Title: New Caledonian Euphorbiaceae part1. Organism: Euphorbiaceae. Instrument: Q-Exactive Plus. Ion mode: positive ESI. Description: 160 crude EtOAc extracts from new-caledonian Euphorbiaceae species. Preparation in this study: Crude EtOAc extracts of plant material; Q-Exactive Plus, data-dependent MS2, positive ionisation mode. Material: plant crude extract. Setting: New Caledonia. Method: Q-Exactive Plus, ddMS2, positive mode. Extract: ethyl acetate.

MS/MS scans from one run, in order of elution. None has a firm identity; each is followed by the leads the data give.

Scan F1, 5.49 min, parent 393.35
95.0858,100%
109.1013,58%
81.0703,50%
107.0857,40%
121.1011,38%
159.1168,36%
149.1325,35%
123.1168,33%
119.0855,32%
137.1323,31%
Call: Fragments with one fitting formula: 159.1168 C12H15+, 149.1325 C11H17+, 137.1323 C10H17+, 123.1168 C9H15+, 121.1011 C9H13+, 119.0855 C9H11+, 109.1013 C8H13+, 107.0857 C8H11+, 95.0858 C7H11+, 81.0703 C6H9+. Formula: undetermined. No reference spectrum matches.

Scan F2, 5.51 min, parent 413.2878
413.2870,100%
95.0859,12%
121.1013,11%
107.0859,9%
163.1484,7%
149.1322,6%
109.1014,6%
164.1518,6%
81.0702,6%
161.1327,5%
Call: Fragments with one fitting formula: 163.1484 C12H19+, 161.1327 C12H17+, 149.1322 C11H17+, 121.1013 C9H13+, 109.1014 C8H13+, 107.0859 C8H11+, 95.0859 C7H11+, 81.0702 C6H9+. Formula: undetermined. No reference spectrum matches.

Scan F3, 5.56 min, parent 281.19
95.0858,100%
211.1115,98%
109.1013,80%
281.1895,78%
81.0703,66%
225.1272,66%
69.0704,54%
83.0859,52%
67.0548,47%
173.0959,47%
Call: Fragments with one fitting formula: 109.1013 C8H13+, 95.0858 C7H11+, 83.0859 C6H11+, 81.0703 C6H9+, 69.0704 C5H9+, 67.0548 C5H7+. Formula: undetermined. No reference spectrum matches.

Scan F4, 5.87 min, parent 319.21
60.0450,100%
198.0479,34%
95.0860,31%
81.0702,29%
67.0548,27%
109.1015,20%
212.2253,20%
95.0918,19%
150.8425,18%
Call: Fragments with one fitting formula: 109.1015 C8H13+, 95.0860 C7H11+, 81.0702 C6H9+, 67.0548 C5H7+, 60.0450 C2H6NO+. Formula: undetermined. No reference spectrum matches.

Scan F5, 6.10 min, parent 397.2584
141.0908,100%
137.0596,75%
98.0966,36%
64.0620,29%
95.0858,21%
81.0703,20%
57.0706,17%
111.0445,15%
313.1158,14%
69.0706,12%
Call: Fragments with one fitting formula: 141.0908 C8H13O2+, 111.0445 C6H7O2+, 98.0966 C6H12N+, 95.0858 C7H11+, 81.0703 C6H9+. Formula: undetermined. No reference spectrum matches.

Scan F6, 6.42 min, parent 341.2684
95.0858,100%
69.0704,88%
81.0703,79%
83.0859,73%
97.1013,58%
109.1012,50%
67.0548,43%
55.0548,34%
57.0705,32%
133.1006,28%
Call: Fragments with one fitting formula: 109.1012 C8H13+, 97.1013 C7H13+, 95.0858 C7H11+, 83.0859 C6H11+, 81.0703 C6H9+, 69.0704 C5H9+, 67.0548 C5H7+, 57.0705 C4H9+, 55.0548 C4H7+. Formula: undetermined. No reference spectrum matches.

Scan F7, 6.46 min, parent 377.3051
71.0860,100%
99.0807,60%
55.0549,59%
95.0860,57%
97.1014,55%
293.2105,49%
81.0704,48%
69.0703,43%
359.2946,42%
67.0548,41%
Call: Fragments with one fitting formula: 99.0807 C6H11O+, 97.1014 C7H13+, 95.0860 C7H11+, 81.0704 C6H9+, 71.0860 C5H11+, 69.0703 C5H9+, 67.0548 C5H7+. Formula: undetermined. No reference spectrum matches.

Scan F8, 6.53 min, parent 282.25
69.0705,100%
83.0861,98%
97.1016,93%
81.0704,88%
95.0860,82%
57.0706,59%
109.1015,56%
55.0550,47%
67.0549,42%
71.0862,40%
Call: Best ion formula, uncertain: C18H33O2+. The selected precursor is its M+1 isotope peak. Estimated probability 0.86.

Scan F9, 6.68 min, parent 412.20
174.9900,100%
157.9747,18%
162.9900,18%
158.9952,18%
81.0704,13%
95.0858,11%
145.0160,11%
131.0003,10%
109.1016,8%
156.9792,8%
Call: Fragments with one fitting formula: 109.1016 C8H13+, 95.0858 C7H11+, 81.0704 C6H9+. Formula: undetermined. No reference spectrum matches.

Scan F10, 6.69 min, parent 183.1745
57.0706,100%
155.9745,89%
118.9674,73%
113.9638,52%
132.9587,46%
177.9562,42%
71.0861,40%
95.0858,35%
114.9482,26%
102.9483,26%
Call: Fragments with one fitting formula: 95.0858 C7H11+, 71.0861 C5H11+. Formula: undetermined. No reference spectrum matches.

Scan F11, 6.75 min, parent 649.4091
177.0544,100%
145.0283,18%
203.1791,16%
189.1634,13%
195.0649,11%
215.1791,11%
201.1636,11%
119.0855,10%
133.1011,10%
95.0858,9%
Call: Fragments with one fitting formula: 133.1011 C10H13+, 119.0855 C9H11+, 95.0858 C7H11+. Formula: undetermined. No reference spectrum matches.

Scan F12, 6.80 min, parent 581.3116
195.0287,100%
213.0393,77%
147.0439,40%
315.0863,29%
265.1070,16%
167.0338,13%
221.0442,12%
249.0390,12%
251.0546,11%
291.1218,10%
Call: Formula: undetermined. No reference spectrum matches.

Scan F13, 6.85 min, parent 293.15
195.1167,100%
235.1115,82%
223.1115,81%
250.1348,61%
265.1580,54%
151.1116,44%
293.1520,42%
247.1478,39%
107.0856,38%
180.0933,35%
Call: Fragments with one fitting formula: 151.1116 C10H15O+, 107.0856 C8H11+. Formula: undetermined. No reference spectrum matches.

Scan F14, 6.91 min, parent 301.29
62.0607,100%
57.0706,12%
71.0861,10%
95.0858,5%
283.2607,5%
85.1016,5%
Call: Fragments with one fitting formula: 95.0858 C7H11+, 85.1016 C6H13+, 71.0861 C5H11+, 62.0607 C2H8NO+. Formula: undetermined. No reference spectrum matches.

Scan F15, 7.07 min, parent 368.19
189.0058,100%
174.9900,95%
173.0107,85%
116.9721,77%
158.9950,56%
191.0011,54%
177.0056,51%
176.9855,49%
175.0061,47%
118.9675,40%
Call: Formula: undetermined. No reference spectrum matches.

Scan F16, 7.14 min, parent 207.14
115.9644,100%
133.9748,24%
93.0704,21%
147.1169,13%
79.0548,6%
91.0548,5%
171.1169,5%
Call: Fragments with one fitting formula: 147.1169 C11H15+, 93.0704 C7H9+, 91.0548 C7H7+, 79.0548 C6H7+. Formula: undetermined. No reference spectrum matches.

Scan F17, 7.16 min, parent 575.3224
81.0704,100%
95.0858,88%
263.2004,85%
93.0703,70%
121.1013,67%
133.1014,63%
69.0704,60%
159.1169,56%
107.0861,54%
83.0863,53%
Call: Fragments with one fitting formula: 159.1169 C12H15+, 133.1014 C10H13+, 121.1013 C9H13+, 107.0861 C8H11+, 95.0858 C7H11+, 93.0703 C7H9+, 81.0704 C6H9+, 69.0704 C5H9+. Formula: undetermined. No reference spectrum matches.

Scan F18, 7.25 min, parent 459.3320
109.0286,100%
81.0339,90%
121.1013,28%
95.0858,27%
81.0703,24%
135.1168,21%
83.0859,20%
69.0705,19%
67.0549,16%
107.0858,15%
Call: Fragments with one fitting formula: 135.1168 C10H15+, 121.1013 C9H13+, 109.0286 C6H5O2+, 107.0858 C8H11+, 95.0858 C7H11+, 83.0859 C6H11+, 81.0703 C6H9+, 81.0339 C5H5O+, 69.0705 C5H9+, 67.0549 C5H7+. Formula: undetermined. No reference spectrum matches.

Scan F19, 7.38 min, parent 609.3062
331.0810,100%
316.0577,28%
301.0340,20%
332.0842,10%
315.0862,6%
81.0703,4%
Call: Formula: undetermined. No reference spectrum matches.

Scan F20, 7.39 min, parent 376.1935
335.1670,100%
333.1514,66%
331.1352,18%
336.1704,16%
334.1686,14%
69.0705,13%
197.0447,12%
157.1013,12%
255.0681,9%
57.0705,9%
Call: Fragments with one fitting formula: 157.1013 C12H13+, 69.0705 C5H9+, 57.0705 C4H9+. Formula: undetermined. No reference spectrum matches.

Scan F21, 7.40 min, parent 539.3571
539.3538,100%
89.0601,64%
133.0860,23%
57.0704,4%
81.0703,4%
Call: Fragments with one fitting formula: 133.0860 C6H13O3+, 89.0601 C4H9O2+, 81.0703 C6H9+, 57.0704 C4H9+. Formula: undetermined. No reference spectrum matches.

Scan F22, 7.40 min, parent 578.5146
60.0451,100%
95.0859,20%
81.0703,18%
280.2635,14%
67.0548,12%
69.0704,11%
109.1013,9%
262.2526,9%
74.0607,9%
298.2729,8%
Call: Fragments with one fitting formula: 109.1013 C8H13+, 95.0859 C7H11+, 81.0703 C6H9+, 74.0607 C3H8NO+, 69.0704 C5H9+, 67.0548 C5H7+. Formula: undetermined. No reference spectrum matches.

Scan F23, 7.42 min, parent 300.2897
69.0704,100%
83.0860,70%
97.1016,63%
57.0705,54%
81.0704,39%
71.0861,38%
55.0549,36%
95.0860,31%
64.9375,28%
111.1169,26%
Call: Fragments with one fitting formula: 111.1169 C8H15+, 97.1016 C7H13+, 95.0860 C7H11+, 83.0860 C6H11+, 81.0704 C6H9+, 71.0861 C5H11+, 69.0704 C5H9+, 57.0705 C4H9+. Formula: undetermined. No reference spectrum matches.

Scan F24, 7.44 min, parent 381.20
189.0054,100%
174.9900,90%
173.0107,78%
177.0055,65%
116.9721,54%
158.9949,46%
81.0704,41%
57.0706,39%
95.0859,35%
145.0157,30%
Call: Fragments with one fitting formula: 95.0859 C7H11+, 81.0704 C6H9+. Formula: undetermined. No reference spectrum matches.

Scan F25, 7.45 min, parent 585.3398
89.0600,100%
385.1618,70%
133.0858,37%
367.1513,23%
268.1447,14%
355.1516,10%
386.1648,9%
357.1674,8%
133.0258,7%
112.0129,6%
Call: Fragments with one fitting formula: 133.0858 C6H13O3+, 89.0600 C4H9O2+. Formula: undetermined. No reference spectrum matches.

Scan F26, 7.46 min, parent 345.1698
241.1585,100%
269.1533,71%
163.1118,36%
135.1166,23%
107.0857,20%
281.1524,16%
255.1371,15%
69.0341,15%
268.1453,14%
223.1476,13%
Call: Fragments with one fitting formula: 163.1118 C11H15O+, 135.1166 C10H15+, 107.0857 C8H11+, 69.0341 C4H5O+. Formula: undetermined. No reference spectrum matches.

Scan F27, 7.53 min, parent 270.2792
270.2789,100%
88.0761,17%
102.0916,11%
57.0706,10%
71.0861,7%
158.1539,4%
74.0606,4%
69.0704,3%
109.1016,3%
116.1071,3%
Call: Fragments with one fitting formula: 158.1539 C9H20NO+, 116.1071 C6H14NO+, 102.0916 C5H12NO+, 88.0761 C4H10NO+, 74.0606 C3H8NO+, 71.0861 C5H11+, 69.0704 C5H9+. Formula: undetermined. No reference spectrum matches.

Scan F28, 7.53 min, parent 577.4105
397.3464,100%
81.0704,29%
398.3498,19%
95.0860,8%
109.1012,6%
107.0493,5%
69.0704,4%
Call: Fragments with one fitting formula: 109.1012 C8H13+, 95.0860 C7H11+, 81.0704 C6H9+. Formula: undetermined. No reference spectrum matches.

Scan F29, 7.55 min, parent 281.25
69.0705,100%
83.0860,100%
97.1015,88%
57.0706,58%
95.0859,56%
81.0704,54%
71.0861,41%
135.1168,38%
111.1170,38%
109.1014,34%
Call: Fragments with one fitting formula: 81.0704 C6H9+, 71.0861 C5H11+, 69.0705 C5H9+. Formula: undetermined. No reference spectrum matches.

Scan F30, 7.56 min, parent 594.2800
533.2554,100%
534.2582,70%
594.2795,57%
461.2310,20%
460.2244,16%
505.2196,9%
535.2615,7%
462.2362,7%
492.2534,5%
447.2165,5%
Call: Formula: undetermined. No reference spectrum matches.
